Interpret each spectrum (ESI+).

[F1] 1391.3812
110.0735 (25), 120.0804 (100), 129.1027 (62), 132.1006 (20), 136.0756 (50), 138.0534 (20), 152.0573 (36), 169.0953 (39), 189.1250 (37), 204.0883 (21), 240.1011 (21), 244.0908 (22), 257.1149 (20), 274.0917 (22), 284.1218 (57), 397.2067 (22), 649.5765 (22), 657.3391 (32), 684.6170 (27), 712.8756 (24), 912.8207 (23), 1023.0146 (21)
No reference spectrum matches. No formula scored well. tR 7.0 min.

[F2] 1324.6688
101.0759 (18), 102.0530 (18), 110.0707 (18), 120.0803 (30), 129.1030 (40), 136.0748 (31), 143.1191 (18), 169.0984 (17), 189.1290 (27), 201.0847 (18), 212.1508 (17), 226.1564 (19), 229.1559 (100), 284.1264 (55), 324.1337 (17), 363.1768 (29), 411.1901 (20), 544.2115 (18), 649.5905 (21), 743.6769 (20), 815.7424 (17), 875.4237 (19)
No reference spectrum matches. No formula scored well. Fragments with one fitting formula: 110.0707 C5H8N3+. Possible markers: 110.0707 (histidine immonium). tR 7.0 min.

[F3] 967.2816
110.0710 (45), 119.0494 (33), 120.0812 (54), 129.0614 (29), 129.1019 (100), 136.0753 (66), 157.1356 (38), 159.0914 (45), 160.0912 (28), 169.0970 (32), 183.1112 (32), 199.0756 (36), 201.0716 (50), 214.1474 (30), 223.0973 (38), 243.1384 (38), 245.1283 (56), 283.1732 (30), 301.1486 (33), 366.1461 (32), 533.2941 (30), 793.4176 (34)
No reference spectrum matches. No formula scored well. Fragments with one fitting formula: 159.0914 C10H11N2+, 110.0710 C5H8N3+. Possible markers: 159.0914 (tryptophan immonium), 110.0710 (histidine immonium). tR 7.0 min.

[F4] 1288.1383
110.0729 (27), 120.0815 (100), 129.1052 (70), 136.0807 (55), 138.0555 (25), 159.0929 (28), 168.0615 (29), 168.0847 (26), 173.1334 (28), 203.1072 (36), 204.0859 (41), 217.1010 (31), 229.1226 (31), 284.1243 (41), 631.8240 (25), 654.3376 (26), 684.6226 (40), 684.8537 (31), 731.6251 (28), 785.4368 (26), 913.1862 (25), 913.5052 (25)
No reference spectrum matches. No formula scored well. Fragments with one fitting formula: 173.1334 C13H17+, 138.0555 C7H8NO2+. tR 7.0 min.

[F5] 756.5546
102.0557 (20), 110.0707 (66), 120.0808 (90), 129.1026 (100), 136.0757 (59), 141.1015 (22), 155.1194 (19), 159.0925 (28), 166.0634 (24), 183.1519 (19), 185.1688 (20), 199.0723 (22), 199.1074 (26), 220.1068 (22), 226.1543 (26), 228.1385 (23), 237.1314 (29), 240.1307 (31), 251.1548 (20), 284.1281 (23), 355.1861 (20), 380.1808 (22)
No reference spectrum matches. No formula scored well. Fragments with one fitting formula: 110.0707 C5H8N3+, 102.0557 C4H8NO2+. Possible markers: 110.0707 (histidine immonium). tR 7.0 min.

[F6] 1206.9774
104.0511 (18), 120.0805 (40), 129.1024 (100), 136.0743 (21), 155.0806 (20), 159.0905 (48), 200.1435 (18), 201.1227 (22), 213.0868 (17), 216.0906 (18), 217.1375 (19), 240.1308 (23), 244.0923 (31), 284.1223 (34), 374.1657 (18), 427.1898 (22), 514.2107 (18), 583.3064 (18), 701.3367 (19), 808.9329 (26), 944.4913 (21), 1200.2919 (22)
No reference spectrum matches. No formula scored well. tR 7.0 min.

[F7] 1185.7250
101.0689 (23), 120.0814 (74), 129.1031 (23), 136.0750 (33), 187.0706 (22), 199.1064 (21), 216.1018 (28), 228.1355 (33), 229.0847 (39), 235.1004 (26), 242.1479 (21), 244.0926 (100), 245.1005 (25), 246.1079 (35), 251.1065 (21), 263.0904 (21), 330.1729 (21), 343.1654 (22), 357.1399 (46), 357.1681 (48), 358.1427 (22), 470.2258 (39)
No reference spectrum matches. No formula scored well. tR 7.1 min.

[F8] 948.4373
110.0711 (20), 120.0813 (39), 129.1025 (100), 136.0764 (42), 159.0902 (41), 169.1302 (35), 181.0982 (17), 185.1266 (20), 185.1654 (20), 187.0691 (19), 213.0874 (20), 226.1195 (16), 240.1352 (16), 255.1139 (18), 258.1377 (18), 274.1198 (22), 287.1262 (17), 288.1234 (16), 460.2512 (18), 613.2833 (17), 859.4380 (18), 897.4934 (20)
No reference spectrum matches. No formula scored well. Fragments with one fitting formula: 136.0764 C8H10NO+, 110.0711 C5H8N3+. Possible markers: 136.0764 (tyrosine immonium), 110.0711 (histidine immonium). tR 7.1 min.

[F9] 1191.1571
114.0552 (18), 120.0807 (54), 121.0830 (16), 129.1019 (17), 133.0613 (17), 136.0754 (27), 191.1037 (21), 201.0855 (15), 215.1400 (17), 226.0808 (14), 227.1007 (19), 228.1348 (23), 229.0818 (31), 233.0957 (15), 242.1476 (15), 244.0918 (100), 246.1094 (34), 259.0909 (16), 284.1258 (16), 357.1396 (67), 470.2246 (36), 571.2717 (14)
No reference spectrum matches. No formula scored well. Fragments with one fitting formula: 114.0552 C5H8NO2+. tR 7.1 min.

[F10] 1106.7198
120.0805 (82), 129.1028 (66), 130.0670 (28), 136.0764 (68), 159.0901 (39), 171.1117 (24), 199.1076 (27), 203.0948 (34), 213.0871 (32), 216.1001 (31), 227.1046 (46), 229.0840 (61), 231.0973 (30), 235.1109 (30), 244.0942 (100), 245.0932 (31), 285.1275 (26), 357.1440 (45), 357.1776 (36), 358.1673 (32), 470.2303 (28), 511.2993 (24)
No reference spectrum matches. No formula scored well. Fragments with one fitting formula: 136.0764 C8H10NO+. Possible markers: 136.0764 (tyrosine immonium). tR 7.1 min.

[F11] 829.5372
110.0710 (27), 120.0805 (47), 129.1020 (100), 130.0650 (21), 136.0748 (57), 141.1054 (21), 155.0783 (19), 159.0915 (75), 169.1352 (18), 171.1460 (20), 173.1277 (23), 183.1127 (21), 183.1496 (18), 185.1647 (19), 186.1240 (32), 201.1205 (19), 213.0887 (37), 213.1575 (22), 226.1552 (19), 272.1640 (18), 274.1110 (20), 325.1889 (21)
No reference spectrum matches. No formula scored well. Fragments with one fitting formula: 159.0915 C10H11N2+, 130.0650 C9H8N+, 110.0710 C5H8N3+. Possible markers: 159.0915 (tryptophan immonium), 130.0650 (indole methylene), 110.0710 (histidine immonium). tR 7.1 min.

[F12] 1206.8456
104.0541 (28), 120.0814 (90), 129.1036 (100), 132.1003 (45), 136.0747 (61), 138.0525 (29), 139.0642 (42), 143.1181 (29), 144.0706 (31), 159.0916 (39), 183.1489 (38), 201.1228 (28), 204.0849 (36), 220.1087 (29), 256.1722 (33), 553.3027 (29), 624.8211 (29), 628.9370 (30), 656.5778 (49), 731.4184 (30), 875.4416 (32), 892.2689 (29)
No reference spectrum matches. No formula scored well. Fragments with one fitting formula: 159.0916 C10H11N2+, 143.1181 C7H15N2O+. Possible markers: 159.0916 (tryptophan immonium). tR 7.1 min.

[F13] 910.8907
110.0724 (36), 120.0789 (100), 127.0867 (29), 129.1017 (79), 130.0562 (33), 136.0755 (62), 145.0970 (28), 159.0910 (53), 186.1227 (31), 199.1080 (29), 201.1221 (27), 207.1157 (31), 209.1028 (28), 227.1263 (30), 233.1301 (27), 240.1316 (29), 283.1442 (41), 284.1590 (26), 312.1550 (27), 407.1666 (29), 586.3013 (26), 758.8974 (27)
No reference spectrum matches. No formula scored well. Fragments with one fitting formula: 159.0910 C10H11N2+, 145.0970 C6H13N2O2+, 127.0867 C6H11N2O+. Possible markers: 159.0910 (tryptophan immonium). tR 7.2 min.

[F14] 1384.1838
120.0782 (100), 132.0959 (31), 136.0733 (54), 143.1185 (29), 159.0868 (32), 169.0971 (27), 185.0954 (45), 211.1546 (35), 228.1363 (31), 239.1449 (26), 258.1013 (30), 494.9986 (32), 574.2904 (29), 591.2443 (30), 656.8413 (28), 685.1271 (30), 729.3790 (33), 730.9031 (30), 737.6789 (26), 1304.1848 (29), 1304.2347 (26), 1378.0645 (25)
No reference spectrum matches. No formula scored well. Mass differences fit SO3 to 1304.2347. Fragments with one fitting formula: 143.1185 C7H15N2O+. tR 7.2 min.

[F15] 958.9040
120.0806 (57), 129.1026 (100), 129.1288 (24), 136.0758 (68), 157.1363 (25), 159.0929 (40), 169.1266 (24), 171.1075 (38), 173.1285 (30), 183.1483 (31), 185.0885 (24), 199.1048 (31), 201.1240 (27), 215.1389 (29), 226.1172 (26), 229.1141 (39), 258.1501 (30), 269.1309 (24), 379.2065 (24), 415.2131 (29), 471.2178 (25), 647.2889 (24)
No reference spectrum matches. No formula scored well. tR 7.2 min.

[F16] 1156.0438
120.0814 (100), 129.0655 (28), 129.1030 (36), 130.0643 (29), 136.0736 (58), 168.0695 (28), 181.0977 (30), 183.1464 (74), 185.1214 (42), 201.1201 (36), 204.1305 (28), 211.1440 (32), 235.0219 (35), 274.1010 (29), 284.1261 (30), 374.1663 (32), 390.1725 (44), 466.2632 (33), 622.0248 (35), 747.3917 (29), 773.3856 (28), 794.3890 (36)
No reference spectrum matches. No formula scored well. Fragments with one fitting formula: 129.0655 C5H9N2O2+. tR 7.2 min.

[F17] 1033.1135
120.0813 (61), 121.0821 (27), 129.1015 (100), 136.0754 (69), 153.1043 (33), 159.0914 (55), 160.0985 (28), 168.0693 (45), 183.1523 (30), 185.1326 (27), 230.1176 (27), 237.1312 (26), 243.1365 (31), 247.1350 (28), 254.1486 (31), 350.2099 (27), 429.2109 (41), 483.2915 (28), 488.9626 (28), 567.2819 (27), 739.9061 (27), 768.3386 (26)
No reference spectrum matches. No formula scored well. Fragments with one fitting formula: 159.0914 C10H11N2+. Possible markers: 159.0914 (tryptophan immonium). tR 7.3 min.

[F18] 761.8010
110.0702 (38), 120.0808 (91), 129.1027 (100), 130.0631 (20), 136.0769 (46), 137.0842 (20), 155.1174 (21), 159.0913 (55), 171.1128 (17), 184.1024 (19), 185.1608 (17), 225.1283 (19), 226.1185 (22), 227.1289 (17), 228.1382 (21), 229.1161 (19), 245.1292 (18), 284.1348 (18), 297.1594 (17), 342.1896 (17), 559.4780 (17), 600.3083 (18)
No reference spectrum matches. No formula scored well. Fragments with one fitting formula: 159.0913 C10H11N2+. Possible markers: 159.0913 (tryptophan immonium). tR 7.3 min.

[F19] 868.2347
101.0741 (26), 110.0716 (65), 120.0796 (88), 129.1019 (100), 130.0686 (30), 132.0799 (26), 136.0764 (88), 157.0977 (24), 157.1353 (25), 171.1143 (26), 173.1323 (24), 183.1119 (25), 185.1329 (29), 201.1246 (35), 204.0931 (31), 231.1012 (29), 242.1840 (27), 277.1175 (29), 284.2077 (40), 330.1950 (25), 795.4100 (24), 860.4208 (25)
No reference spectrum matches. No formula scored well. Fragments with one fitting formula: 173.1323 C13H17+, 136.0764 C8H10NO+. Possible markers: 136.0764 (tyrosine immonium). tR 7.3 min.

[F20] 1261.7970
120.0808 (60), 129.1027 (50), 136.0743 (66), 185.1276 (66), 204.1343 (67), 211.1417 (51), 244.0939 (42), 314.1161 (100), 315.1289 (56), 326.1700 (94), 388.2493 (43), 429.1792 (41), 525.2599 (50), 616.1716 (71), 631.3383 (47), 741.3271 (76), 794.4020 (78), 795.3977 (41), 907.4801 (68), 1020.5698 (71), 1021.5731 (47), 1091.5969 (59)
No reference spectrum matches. No formula scored well. tR 7.5 min.

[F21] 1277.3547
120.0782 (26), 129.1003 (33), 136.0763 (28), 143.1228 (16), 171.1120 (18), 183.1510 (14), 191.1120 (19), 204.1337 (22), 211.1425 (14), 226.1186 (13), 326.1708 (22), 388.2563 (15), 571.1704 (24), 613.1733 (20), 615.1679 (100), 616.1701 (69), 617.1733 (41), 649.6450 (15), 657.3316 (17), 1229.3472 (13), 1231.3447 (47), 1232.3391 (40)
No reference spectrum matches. No formula scored well. Mass differences fit CH3NO to 1232.3391. Fragments with one fitting formula: 136.0763 C8H10NO+. Possible markers: 136.0763 (tyrosine immonium). tR 7.5 min.

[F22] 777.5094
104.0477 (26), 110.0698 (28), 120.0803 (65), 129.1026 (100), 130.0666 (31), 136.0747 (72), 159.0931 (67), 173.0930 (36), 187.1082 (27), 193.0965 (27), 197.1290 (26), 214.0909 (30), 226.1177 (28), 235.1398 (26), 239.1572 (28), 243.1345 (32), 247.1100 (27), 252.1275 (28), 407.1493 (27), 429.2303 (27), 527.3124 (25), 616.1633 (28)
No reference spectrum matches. No formula scored well. tR 7.7 min.

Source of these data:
Organism or sample type: Homo sapiens
Acquired on: maXis
Material: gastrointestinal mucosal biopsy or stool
Method: aqueous extract, maXis
Project: Human dataset
